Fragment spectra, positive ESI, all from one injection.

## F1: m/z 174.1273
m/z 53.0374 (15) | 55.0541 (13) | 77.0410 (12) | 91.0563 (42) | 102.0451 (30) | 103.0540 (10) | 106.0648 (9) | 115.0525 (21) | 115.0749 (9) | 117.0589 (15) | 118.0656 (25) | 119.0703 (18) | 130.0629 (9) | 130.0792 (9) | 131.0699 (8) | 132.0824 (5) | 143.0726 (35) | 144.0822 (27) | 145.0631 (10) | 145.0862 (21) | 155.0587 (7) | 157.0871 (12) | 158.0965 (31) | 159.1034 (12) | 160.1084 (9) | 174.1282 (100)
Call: Ion C12H16N+, likely [M+H]+ of C12H15N; structure open. Retention time: 519 s.

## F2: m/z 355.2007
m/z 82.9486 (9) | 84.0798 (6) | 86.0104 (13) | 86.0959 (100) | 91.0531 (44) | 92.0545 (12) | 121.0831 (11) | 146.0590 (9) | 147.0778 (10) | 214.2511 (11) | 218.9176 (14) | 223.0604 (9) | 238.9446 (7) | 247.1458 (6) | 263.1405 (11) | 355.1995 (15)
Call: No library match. No formula scored well. By mass alone: 86.0959 C5H12N+, 84.0798 C5H10N+. Often a marker: 86.0959 (leucine or isoleucine immonium); isomers are possible. Retention time: 520 s.

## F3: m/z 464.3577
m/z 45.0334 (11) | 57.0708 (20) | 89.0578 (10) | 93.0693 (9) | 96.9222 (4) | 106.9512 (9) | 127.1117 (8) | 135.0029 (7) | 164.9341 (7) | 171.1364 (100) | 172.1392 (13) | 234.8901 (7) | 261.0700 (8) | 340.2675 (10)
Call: Likely Tetraethylene glycol di(2-ethylhexanoate), CCCCC(CC)C(=O)OCCOCCOCCOCCOC(=O)C(CC)CCCC (C24H46O7, [M+NH4]+). Class: Fatty Acyls. A better scan would help confirm this. Estimated probability 0.85. Retention time: 617 s.
Peaks:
45.0334 C2H5O+
57.0708 C4H9+
93.0693 C7H9+
127.1117 C8H15O+
171.1364 C10H19O2+
Possible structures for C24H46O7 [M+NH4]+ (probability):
Tetraethylene glycol di(2-ethylhexanoate), CCCCC(CC)C(=O)OCCOCCOCCOCCOC(=O)C(CC)CCCC, p=0.85
not listed, p=0.15

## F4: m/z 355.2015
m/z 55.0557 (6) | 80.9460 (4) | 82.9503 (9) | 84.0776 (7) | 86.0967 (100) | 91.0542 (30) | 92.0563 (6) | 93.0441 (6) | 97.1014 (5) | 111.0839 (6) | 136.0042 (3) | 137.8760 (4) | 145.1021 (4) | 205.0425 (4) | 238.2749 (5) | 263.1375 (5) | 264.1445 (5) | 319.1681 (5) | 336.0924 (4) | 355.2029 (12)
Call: Tentative composition C21H27N2O3+. A better scan would help confirm this. Estimated probability 0.72. Retention time: 634 s.
Peaks:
86.0967 C5H12N+
91.0542 C7H7+
93.0441 C5H5N2+
97.1014 C7H13+
145.1021 C11H13+
263.1375 C14H19N2O3+
355.2029 C21H27N2O3+ precursor

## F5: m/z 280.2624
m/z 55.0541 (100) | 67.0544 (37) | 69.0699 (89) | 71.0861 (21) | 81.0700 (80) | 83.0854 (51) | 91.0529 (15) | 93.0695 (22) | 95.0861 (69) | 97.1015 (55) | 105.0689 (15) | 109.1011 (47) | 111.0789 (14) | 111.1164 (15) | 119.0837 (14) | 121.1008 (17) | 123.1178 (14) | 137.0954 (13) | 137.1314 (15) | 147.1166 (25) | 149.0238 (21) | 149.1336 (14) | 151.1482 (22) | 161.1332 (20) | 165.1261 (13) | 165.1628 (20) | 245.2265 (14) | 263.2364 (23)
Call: A weak lead: FA 18:2 amide, C18H33NO, [M+H]+. Estimated probability 0.65. Retention time: 640 s.
Peaks:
55.0541 C4H7+
67.0544 C5H7+
69.0699 C5H9+
71.0861 C5H11+
81.0700 C6H9+
83.0854 C6H11+
91.0529 C7H7+
93.0695 C7H9+
95.0861 C7H11+
97.1015 C7H13+
105.0689 C8H9+
109.1011 C8H13+
111.1164 C8H15+
121.1008 C9H13+
123.1178 C9H15+
137.0954 C9H13O+
137.1314 C10H17+
147.1166 C11H15+
151.1482 C11H19+
165.1261 C11H17O+
165.1628 C12H21+
245.2265 C18H29+
263.2364 C18H31O+

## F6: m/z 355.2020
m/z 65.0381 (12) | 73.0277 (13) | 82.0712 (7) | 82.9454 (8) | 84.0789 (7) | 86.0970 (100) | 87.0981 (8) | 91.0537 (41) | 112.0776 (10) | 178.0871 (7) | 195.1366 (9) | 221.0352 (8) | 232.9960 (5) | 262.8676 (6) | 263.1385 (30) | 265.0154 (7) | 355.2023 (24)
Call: Tentative composition C21H27N2O3+. A better scan would help confirm this. Estimated probability 0.77. Retention time: 682 s.
Peaks:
65.0381 C5H5+
73.0277 C3H5O2+
86.0970 C5H12N+
91.0537 C7H7+
178.0871 C10H12NO2+
195.1366 C12H19O2+
263.1385 C14H19N2O3+
355.2023 C21H27N2O3+ precursor

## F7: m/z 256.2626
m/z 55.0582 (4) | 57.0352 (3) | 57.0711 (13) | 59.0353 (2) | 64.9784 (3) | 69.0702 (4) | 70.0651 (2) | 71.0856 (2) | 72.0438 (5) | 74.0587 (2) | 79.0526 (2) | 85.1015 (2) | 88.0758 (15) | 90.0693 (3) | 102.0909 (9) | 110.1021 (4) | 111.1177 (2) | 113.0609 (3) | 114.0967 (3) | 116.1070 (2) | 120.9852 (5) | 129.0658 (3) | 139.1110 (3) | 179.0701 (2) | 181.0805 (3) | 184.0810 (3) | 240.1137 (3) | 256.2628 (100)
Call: Ion C16H34NO+, likely [M+H]+ of C16H33NO; structure open. Retention time: 702 s.

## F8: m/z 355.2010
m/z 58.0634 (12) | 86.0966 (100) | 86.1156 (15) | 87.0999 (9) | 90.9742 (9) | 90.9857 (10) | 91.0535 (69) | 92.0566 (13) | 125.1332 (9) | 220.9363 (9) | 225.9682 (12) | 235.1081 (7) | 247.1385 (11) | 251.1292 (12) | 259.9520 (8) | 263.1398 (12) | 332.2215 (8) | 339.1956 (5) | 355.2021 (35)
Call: Tentative composition C21H27N2O3+. A better scan would help confirm this. Estimated probability 0.89. Retention time: 710 s.
Peaks:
86.0966 C5H12N+
91.0535 C7H7+
125.1332 C9H17+
235.1081 C12H15N2O3+
251.1292 C17H17NO+•
263.1398 C14H19N2O3+
355.2021 C21H27N2O3+ precursor

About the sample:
Source: Nepenthes x ventrata
Acquired on: Bruker Daltonics maXis series
Study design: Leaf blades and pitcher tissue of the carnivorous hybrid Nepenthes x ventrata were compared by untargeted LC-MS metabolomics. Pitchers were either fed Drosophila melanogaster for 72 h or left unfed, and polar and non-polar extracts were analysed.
Sample metadata: material: pitcher tissue; treatment: untreated (no prey); extract: non-polar (MTBE); method: diluted 1:10 injection, positive mode; time: 72 h
Title: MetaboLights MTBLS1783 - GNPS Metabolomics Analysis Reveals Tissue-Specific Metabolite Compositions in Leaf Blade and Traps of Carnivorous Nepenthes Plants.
Tags: GNPS Metabolomics MetaboLights
